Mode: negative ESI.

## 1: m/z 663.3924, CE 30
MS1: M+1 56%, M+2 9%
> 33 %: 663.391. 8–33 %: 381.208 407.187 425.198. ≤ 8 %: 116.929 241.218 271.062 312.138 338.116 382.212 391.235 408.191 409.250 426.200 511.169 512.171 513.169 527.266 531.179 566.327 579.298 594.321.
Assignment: Likely formula C40H56O8 ([M-H]-, ion C40H55O8-). Estimated probability 0.74. RT 7.4 min.
Assigned peaks: m/z 241.218 C15H29O2- | m/z 271.062 C15H11O5- | m/z 381.208 C24H29O4- | m/z 391.235 C19H35O8- | m/z 407.187 C25H27O5- | m/z 425.198 C25H29O6- | m/z 527.266 C30H39O8- | m/z 579.298 C34H43O8- (C6H12 lost) | m/z 594.321 C35H46O8-• | m/z 663.391 precursor

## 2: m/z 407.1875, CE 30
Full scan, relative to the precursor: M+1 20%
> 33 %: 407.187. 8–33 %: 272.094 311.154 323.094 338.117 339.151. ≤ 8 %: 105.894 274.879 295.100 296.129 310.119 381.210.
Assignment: Likely formula C25H28O5 ([M-H]-, ion C25H27O5-). Estimated probability 0.88. RT 7.5 min.
Possible structures for C25H28O5 [M-H]- (probability): CC(C)=CCC12CC=C(C)COc3cccc(CO)c3C(O)=C(C(=O)C=C1C)C2=O 0.07 | Emericellin, CC(C)=CCOc1c(C)cc2oc3c(CC=C(C)C)ccc(O)c3c(=O)c2c1CO 0.03 | other 0.90
Assigned peaks: m/z 323.094 C19H15O5- (C6H12 lost) | m/z 338.117 C20H18O5-• | m/z 407.187 precursor

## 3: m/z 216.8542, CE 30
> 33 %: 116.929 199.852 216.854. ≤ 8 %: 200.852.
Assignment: Likely inorganic or metal-containing ion. Estimated probability 0.80. RT 7.4 min.

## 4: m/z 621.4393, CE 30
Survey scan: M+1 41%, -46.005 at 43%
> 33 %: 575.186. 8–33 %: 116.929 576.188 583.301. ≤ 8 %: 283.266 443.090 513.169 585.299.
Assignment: Ion formula probably C36H61O8-. Much of the strong signal is not assigned to this ion. RT 7.5 min.

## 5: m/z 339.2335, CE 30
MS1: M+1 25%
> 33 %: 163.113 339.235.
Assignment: [M-H]- of C23H32O2, probably 2,2`-Methylenebis(6-tert-butyl-p-cresol), Cc1cc(Cc2cc(C)cc(C(C)(C)C)c2O)c(O)c(C(C)(C)C)c1. Class: Benzene and substituted derivatives. Estimated probability 0.88. RT 7.4 min.
Possible structures for C23H32O2 [M-H]- (probability): 2,2`-Methylenebis(6-tert-butyl-p-cresol), Cc1cc(Cc2cc(C)cc(C(C)(C)C)c2O)c(O)c(C(C)(C)C)c1 0.88 | other 0.12
Assigned peaks: m/z 163.113 C11H15O- from *c1cc(C)cc(C(C)(C)C)c1O | m/z 339.235 precursor

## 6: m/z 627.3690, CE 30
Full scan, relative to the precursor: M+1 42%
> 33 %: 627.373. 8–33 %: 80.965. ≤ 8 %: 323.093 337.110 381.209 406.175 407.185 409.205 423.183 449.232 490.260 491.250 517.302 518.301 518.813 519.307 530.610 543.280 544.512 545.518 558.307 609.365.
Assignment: Ion formula probably C40H51O6-. This scan alone may not settle the call. RT 7.4 min.

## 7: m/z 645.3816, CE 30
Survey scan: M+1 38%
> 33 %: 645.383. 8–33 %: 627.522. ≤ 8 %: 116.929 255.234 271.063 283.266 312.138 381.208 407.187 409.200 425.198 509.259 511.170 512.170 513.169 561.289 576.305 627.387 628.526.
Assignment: Ion formula probably C40H53O7-. This ion alone may not settle the call. RT 7.5 min.

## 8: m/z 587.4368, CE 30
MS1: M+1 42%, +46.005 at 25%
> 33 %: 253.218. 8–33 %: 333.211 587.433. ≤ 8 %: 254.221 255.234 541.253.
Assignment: Formula candidates: C33H63O6S- (score 0.51, explains 76%); C35H60N2O3P- (score 0.48, explains 76%). If C33H63O6S-: assigned ions: 333.211 C17H33O4S-, 255.234 C16H31O2-, 253.218 C16H29O2-. RT 7.4 min.

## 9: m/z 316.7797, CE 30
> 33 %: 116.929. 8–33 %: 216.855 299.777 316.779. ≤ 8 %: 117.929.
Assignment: Likely inorganic or metal-containing ion. Estimated probability 0.80. RT 7.5 min.

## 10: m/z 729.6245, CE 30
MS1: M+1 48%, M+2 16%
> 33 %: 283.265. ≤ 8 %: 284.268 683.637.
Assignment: Formula candidates: C47H85O3S- (score 0.76, explains 61%). Top candidate: [M-H]- of C47H86O3S. If C47H85O3S-: peaks explained: 683.637 C46H83O3-, 283.265 C18H35O2-. RT 7.5 min.

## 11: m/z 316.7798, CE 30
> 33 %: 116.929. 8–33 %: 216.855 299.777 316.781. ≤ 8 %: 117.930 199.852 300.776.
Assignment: Likely inorganic or metal-containing ion. Estimated probability 0.80. RT 7.4 min.

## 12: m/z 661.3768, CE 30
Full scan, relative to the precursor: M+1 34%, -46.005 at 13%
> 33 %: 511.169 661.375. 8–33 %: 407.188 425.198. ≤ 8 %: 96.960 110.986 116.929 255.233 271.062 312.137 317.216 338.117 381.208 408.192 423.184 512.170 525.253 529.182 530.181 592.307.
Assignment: Ion formula probably C40H53O8-. RT 7.4 min.

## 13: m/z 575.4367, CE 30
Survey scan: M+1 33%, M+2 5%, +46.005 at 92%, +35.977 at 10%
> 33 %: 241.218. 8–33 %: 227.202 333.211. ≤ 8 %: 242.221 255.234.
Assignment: Formula candidates: C34H60N2O3P- (score 0.68, explains 76%); C32H63O6S- (score 0.32, explains 80%). Top candidate: [M-H]- of C34H61N2O3P. RT 7.4 min.

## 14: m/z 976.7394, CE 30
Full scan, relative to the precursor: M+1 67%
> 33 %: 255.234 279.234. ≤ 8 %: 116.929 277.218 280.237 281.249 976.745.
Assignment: Likely formula C57H104NO9P ([M-H]-, ion C57H103NO9P-). Class: Glycerophospholipids. Estimated probability 0.97. RT 7.4 min.
Possible structures for C57H104NO9P [M-H]- (probability): CCCCCC=CCC=CCCCCCCCC(=O)NCCOP(=O)(O)OCC(COC(=O)CCCCCCCCCCCCCCC)OC(=O)CCCCCCCC=CCC=CCCCCC 0.30 | CCCCCC=CCC=CCCCCCCCC(=O)NCCOP(=O)(O)OCC(COC(=O)CCCCCCCC=CCC=CCCCCC)OC(=O)CCCCCCCCCCCCCCC 0.14 | CCCCCC=CCC=CCCCCCCCC(=O)OCC(COP(=O)(O)OCCNC(=O)CCCCCCCCCCCCCCC)OC(=O)CCCCCCCC=CCC=CCCCCC 0.06 | other 0.50
Assigned peaks: m/z 255.234 C16H31O2- | m/z 277.218 C18H29O2- | m/z 279.234 C18H31O2- | m/z 281.249 C18H33O2- | m/z 976.745 precursor

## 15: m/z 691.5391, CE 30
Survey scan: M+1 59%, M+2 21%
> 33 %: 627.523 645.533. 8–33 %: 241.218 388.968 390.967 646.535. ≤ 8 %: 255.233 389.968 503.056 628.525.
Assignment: Likely inorganic or metal-containing ion. Estimated probability 0.80. RT 7.4 min.

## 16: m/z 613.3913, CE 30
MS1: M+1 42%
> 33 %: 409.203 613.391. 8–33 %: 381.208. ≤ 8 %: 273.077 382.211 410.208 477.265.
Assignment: Ion formula probably C40H53O5-. Estimated probability 0.66. RT 7.4 min.
Assigned peaks: m/z 273.077 C15H13O5- | m/z 381.208 C24H29O4- | m/z 409.203 C25H29O5- | m/z 477.265 C30H37O5- | m/z 613.391 precursor

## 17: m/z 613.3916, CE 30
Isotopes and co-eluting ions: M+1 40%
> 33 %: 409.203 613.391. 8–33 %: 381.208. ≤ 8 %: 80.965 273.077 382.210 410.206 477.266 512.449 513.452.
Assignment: Ion formula probably C40H53O5-. Estimated probability 0.66. RT 7.4 min.
Assigned peaks: m/z 273.077 C15H13O5- | m/z 381.208 C24H29O4- | m/z 409.203 C25H29O5- | m/z 477.266 C30H37O5- | m/z 613.391 precursor

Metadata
Mass spectrometer: Thermo Orbitrap Exploris 120
This injection: material: sterilized milk culture; strain: isolate CR2; method: negative ion mode; group: thermophile; treatment: thermophilic isolate inoculated, 55 C for 48 hours; chromatography: Reversed phase; ACQUITY UPLC HSS T3 (150 x 2.1mm,1.8um)
Title: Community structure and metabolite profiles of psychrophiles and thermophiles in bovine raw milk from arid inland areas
